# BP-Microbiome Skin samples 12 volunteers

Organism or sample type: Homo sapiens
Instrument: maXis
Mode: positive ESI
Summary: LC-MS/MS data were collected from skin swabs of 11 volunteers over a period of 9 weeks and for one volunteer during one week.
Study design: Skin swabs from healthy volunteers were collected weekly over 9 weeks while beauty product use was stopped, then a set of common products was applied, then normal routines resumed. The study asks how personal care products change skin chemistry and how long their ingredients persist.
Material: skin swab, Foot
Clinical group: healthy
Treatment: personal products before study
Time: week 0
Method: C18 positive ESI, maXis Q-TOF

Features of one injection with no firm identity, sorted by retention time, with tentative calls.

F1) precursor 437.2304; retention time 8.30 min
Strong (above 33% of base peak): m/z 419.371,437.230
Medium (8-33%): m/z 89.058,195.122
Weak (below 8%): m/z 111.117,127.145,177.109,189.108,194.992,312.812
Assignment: Fragments with one fitting formula: 111.117 C8H15+, 89.058 C4H9O2+. Commonly read as 89.058 (polyethylene glycol unit), though other structures fit. No formula scored well. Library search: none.

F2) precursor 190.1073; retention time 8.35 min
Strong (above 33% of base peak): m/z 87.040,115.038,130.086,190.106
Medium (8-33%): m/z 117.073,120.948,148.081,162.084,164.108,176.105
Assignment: Ion formula probably C8H16NO4+.

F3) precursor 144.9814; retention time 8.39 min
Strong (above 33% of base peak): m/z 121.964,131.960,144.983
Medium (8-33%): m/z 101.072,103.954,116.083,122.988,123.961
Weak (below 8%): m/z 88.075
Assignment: Reads as inorganic or metal-containing ion. Confidence 0.80.
